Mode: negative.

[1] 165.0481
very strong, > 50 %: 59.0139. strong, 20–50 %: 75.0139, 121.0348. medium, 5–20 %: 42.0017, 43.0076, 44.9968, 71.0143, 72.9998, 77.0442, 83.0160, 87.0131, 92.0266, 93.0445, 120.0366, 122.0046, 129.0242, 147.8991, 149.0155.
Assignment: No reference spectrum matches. No confident formula. Elutes at 5.7 min.

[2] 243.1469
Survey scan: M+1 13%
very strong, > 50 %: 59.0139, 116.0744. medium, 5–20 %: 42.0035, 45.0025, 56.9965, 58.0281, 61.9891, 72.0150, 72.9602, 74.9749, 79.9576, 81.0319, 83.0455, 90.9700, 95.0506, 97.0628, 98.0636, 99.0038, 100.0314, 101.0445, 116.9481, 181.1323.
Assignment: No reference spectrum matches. No confident formula. Elutes at 5.6 min.

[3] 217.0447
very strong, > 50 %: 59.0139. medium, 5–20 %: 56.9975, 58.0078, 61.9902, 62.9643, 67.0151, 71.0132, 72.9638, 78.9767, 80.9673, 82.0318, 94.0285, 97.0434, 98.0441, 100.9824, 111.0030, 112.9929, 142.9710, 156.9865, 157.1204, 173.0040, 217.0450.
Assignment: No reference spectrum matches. No confident formula. Low-mass fragments fit 71.0132 C3H3O2-, 59.0139 C2H3O2-, 56.9975 C2HO2-. Elutes at 5.6 min.

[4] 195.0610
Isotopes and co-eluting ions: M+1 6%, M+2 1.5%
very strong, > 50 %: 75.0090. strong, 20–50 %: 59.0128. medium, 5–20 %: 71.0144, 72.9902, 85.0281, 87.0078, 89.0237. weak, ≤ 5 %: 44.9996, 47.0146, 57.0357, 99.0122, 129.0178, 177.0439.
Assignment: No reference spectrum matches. No confident formula. Low-mass fragments fit 89.0237 C3H5O3-, 87.0078 C3H3O3-, 75.0090 C2H3O3-, 59.0128 C2H3O2-. Elutes at 5.7 min.

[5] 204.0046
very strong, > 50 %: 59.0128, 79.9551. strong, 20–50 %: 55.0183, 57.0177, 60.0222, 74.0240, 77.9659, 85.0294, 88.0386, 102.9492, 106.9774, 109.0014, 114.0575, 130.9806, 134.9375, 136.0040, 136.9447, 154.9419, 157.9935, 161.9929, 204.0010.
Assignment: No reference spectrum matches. No confident formula. Low-mass fragments fit 74.0240 C2H4NO2-, 59.0128 C2H3O2-, 55.0183 C3H3O-. Elutes at 5.7 min.

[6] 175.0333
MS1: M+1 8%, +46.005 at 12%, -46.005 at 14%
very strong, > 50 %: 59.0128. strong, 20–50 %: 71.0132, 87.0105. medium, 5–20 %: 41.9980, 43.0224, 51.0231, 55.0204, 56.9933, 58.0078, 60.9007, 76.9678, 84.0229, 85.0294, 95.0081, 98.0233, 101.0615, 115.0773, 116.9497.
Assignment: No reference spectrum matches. No confident formula. Low-mass fragments fit 59.0128 C2H3O2-. Elutes at 5.7 min.

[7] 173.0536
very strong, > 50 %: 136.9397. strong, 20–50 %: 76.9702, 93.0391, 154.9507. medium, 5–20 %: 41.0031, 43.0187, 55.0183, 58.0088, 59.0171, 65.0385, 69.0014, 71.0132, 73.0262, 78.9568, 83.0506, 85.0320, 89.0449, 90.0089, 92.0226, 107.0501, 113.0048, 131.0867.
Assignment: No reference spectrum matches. No confident formula. Low-mass fragments fit 43.0187 C2H3O-. Elutes at 5.7 min.

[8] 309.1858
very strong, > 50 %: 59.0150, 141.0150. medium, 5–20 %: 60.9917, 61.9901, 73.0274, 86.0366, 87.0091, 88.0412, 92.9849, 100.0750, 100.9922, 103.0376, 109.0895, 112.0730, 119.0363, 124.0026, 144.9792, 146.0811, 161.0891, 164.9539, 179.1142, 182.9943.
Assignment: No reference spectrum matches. No confident formula. Low-mass fragments fit 88.0412 C3H6NO2-, 87.0091 C3H3O3-, 59.0150 C2H3O2-. The spectrum may be mixed. Elutes at 5.6 min.

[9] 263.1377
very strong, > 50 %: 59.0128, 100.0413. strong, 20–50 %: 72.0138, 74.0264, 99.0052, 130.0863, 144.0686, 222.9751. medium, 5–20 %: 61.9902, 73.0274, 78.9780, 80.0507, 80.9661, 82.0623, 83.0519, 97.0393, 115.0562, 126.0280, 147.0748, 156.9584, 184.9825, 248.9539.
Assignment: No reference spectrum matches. Ranked ion formulas (unconfirmed): C14H19N2O3- (43% of fragment height). Low-mass fragments fit 74.0264 C2H4NO2-, 59.0128 C2H3O2-. Elutes at 5.7 min.

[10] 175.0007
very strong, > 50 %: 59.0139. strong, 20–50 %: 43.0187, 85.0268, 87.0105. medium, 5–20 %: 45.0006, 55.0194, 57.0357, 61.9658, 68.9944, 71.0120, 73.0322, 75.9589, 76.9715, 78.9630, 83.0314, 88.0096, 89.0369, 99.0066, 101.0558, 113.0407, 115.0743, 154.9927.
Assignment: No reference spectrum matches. No confident formula. Low-mass fragments fit 55.0194 C3H3O-. Elutes at 5.6 min.

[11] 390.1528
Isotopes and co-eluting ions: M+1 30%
very strong, > 50 %: 61.9901. medium, 5–20 %: 72.0102 [C2H2NO2-], 86.0288, 88.0095, 96.0506, 98.0232, 101.0134, 115.0486, 116.0396, 121.0209, 123.0546, 124.0073, 128.0316, 141.0184, 143.0465, 143.9742, 179.0465, 181.0566, 218.0149, 226.0260, 254.0797, 306.0597.
Assignment: Ion formula probably C20H24NO7-. Elutes at 5.6 min.

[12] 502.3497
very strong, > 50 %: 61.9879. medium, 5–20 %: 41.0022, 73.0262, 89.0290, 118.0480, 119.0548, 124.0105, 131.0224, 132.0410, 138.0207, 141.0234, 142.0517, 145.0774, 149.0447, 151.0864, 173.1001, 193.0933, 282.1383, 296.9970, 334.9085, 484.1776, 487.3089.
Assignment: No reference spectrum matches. Ranked ion formulas (unconfirmed): C30H48NO5- (36% of fragment height). Low-mass fragments fit 41.0022 C2HO-. Elutes at 5.6 min.

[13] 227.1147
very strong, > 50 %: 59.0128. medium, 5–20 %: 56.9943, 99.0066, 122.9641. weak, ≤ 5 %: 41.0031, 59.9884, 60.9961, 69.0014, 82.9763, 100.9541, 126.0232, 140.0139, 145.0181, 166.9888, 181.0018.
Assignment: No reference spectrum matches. Ranked ion formulas (unconfirmed): C7H20N2O4P- (46% of fragment height). Elutes at 5.6 min.

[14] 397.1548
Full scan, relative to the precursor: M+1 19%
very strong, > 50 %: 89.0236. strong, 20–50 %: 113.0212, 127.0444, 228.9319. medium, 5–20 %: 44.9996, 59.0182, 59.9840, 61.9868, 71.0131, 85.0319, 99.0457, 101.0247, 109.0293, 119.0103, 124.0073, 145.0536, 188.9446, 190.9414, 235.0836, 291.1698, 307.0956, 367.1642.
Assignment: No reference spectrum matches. No confident formula. Low-mass fragments fit 89.0236 C3H5O3-, 71.0131 C3H3O2-. Elutes at 5.6 min.

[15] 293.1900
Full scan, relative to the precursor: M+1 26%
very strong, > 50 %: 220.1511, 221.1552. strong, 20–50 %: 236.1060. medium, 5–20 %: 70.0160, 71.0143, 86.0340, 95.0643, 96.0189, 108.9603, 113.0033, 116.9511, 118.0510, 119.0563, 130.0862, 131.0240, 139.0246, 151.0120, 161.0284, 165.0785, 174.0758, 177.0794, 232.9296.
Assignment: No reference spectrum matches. No confident formula. Low-mass fragments fit 118.0510 C4H8NO3-, 71.0143 C3H3O2-. Elutes at 5.6 min.

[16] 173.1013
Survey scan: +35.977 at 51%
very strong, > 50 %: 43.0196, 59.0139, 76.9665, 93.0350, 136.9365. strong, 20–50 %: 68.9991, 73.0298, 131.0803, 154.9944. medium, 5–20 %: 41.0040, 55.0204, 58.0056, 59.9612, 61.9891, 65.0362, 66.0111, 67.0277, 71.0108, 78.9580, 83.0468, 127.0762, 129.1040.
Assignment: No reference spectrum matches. No confident formula. Low-mass fragments fit 55.0204 C3H3O-, 43.0196 C2H3O-, 41.0040 C2HO-. Elutes at 5.6 min.

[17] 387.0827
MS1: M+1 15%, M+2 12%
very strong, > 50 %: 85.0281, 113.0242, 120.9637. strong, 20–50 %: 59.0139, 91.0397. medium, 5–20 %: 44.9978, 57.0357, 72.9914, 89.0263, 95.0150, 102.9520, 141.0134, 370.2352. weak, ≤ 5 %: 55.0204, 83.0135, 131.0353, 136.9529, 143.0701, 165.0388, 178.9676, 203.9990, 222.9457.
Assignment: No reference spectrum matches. No confident formula. Low-mass fragments fit 95.0150 C5H3O2-, 91.0397 C3H7O3-, 59.0139 C2H3O2-, 57.0357 C3H5O-. Elutes at 5.7 min.

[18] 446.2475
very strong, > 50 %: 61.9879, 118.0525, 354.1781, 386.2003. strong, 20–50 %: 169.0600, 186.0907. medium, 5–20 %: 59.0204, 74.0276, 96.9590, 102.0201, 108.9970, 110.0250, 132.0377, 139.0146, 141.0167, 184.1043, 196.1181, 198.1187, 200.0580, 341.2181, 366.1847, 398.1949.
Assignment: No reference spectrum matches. No confident formula. Low-mass fragments fit 139.0146 C5H3N2O3-, 102.0201 C3H4NO3-. Elutes at 5.6 min.

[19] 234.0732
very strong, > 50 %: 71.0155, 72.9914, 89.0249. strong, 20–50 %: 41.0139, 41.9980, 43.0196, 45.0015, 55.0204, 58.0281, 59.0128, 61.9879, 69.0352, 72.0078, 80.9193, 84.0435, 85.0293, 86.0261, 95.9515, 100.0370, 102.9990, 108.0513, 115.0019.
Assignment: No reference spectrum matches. Ranked ion formulas (unconfirmed): C10H11F3NO2- (48% of fragment height). Low-mass fragments fit 89.0249 C3H5O3-, 86.0261 C3H4NO2-, 71.0155 C3H3O2-, 59.0128 C2H3O2-, 55.0204 C3H3O-, 43.0196 C2H3O-. Elutes at 5.6 min.

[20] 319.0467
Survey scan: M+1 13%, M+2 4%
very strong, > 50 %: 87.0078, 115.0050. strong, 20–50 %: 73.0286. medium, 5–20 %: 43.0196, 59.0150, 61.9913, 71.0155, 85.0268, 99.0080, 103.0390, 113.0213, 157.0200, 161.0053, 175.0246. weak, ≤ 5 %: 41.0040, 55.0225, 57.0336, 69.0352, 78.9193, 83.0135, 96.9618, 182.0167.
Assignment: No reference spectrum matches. No confident formula. Low-mass fragments fit 115.0050 C4H3O4-, 87.0078 C3H3O3-, 73.0286 C3H5O2-, 71.0155 C3H3O2-, 59.0150 C2H3O2-, 43.0196 C2H3O-. Elutes at 5.7 min.

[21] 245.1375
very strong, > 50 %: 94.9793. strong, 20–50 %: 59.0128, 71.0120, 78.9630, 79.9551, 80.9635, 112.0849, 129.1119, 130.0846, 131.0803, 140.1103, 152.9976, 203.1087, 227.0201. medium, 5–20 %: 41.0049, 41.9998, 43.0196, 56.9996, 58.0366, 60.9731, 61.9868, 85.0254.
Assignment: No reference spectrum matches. No confident formula. Low-mass fragments fit 140.1103 C8H14NO-, 59.0128 C2H3O2-, 43.0196 C2H3O-, 41.0049 C2HO-. Elutes at 5.6 min.

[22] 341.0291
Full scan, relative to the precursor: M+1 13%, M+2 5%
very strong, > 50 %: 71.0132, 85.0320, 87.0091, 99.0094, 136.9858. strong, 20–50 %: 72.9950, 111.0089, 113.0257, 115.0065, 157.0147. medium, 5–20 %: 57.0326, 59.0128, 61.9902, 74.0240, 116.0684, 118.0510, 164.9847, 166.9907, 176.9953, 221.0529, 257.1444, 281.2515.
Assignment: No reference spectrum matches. No confident formula. Low-mass fragments fit 118.0510 C4H8NO3-, 113.0257 C5H5O3-, 87.0091 C3H3O3-, 74.0240 C2H4NO2-, 72.9950 C2HO3-, 71.0132 C3H3O2-, 59.0128 C2H3O2-. Elutes at 5.7 min.

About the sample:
Species: Haliotis discus hannai
Acquired on: ABI Sciex 5600 TripleTOF
Acclimation: 30 °C for 62 days
Method: negative ion mode, HILIC
Material: hepatopancreas
Treatment: 31 °C acute heat for 3 hours
Run details: heat exposure: group H exposure to 31°C for 3hours; chromatography: HILIC; Acquity UPLC BEH Amide (100 x 2.1mm, 1.7µm)
Study: Metabolomics Adaptation of Juvenile Pacific Abalone Haliotis discus hannai to Heat Stress
